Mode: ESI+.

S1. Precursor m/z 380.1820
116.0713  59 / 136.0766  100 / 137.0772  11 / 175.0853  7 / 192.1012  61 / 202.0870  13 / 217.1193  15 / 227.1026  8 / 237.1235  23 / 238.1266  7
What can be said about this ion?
Tentatively Tyr-Thr-Pro, CC(O)C(NC(=O)C(N)Cc1ccc(O)cc1)C(=O)N1CCCC1C(=O)O or a related isomer (C18H25N3O6, [M+H]+). Class: Carboxylic acids and derivatives. Estimated probability 0.64. It comes off at 0.8 min.
Fragment ions: m/z 237.1235 C12H17N2O3+; m/z 227.1026 C10H15N2O4+; m/z 217.1193 C9H17N2O4+; m/z 202.0870 C12H12NO2+; m/z 136.0766 C8H10NO+; m/z 116.0713 C5H10NO2+
Candidates for C18H25N3O6 [M+H]+, with the chance of each: Tyr-Thr-Pro, CC(O)C(NC(=O)C(N)Cc1ccc(O)cc1)C(=O)N1CCCC1C(=O)O 0.64; Thr-Tyr-Pro, CC(O)C(N)C(=O)NC(Cc1ccc(O)cc1)C(=O)N1CCCC1C(=O)O 0.04; not listed 0.32

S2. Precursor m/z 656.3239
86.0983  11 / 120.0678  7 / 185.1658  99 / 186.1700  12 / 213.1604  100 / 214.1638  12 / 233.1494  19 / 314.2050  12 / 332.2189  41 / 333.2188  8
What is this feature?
Precursor loses C12H20O10 to 332.2189. Formula: undetermined. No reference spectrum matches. It comes off at 0.8 min.

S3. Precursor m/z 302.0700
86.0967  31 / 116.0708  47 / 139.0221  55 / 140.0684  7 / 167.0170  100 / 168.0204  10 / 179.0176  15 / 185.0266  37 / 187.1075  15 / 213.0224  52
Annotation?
Formula candidates: C12H16NO6S+ (score 0.54, explains 68%). If right, neutral C12H15NO6S, [M+H]+. Assuming C12H16NO6S+: fragment formulas: 213.0224 C9H9O4S+, 185.0266 C8H9O3S+, 179.0176 C9H7O2S+, 167.0170 C8H7O2S+, 139.0221 C7H7OS+, 116.0708 C5H10NO2+, 86.0967 C5H12N+. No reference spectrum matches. It comes off at 0.9 min.

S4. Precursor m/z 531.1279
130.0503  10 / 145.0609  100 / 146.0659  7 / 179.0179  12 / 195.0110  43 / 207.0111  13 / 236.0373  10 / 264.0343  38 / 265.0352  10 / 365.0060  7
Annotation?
Small ions: 145.0609 C5H9N2O3+, 130.0503 C5H8NO3+. Formula: undetermined. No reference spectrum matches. It comes off at 1.4 min.

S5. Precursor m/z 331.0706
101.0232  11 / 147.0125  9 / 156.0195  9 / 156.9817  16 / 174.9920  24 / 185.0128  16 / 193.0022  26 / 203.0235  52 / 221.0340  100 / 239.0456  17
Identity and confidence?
Likely metal adduct ion. Estimated probability 0.60. It comes off at 1.6 min.

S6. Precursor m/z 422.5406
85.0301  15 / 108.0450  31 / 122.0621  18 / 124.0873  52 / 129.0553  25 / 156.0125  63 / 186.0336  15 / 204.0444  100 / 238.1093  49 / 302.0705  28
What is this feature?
Small ions: 129.0553 C6H9O3+, 108.0450 C6H6NO+. Formula: undetermined. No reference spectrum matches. It comes off at 2.6 min.

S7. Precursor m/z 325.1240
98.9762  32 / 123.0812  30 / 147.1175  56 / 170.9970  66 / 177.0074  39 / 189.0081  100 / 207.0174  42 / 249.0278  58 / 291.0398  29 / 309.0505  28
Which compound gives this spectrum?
Likely metal adduct ion. Estimated probability 0.55. It comes off at 2.8 min.

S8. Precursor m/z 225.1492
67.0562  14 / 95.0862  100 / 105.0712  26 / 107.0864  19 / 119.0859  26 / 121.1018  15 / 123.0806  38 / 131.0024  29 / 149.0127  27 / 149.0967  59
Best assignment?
Likely formula C13H20O3 ([M+H]+, ion C13H21O3+). Estimated probability 0.86. It comes off at 3.0 min.
Fragment ions: m/z 149.0967 C10H13O+ (loss of C3H8O2); m/z 123.0806 C8H11O+; m/z 121.1018 C9H13+; m/z 119.0859 C9H11+; m/z 107.0864 C8H11+; m/z 105.0712 C8H9+; m/z 95.0862 C7H11+

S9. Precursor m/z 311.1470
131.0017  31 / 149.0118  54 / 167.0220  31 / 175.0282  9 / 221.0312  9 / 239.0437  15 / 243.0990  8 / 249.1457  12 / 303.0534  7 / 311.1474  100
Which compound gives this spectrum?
Composition C14H24NaO6+; not identified further. Another ion of the same compound would help confirm this. Some main peaks are unassigned, so the spectrum may be mixed. It comes off at 3.5 min.

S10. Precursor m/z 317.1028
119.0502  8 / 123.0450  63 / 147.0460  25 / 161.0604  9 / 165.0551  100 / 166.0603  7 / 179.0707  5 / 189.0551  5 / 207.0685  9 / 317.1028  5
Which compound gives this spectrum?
Likely formula C17H16O6 ([M+H]+, ion C17H17O6+). Estimated probability 0.86. It comes off at 3.9 min.
Fragment ions: m/z 317.1028 C17H17O6+ (precursor); m/z 189.0551 C11H9O3+; m/z 179.0707 C10H11O3+; m/z 165.0551 C9H9O3+; m/z 161.0604 C10H9O2+; m/z 123.0450 C7H7O2+; m/z 119.0502 C8H7O+

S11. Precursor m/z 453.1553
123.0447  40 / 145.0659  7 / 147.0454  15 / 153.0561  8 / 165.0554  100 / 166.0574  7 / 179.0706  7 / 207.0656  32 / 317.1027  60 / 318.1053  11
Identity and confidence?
Small ions: 153.0561 C8H9O3+, 123.0447 C7H7O2+. Formula: undetermined. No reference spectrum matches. It comes off at 4.0 min.

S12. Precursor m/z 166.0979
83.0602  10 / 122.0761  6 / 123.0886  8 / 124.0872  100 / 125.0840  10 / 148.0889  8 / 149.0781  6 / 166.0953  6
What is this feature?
Likely formula C8H11N3O ([M+H]+, ion C8H12N3O+). Estimated probability 0.88. It comes off at 10.8 min.
Fragment ions: m/z 124.0872 C6H10N3+ (loss of C2H2O); m/z 83.0602 C4H7N2+ (loss of C4H5NO)
Candidates for C8H11N3O [M+H]+, with the chance of each: N-(2,5-dimethylpyrimidin-4-yl)acetamide, CC(=O)Nc1nc(C)ncc1C (in silico) 0.09; CC(=O)Nc1cnc(C)nc1C (in silico) 0.04; CC(=O)Nc1nc(C)cnc1C (in silico) 0.04; not listed 0.83

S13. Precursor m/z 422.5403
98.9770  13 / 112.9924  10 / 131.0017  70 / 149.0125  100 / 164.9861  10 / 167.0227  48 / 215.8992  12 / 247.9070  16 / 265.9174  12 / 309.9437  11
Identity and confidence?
Likely inorganic or metal-containing ion. Estimated probability 0.65. It comes off at 12.5 min.

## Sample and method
Source given for the study: food metagenome
Acquired on: maXis
Material: food and beverage
Extract: ethanol
Method: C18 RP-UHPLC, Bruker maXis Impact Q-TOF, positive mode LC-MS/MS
Data set: Global Foodomics dataset 3500
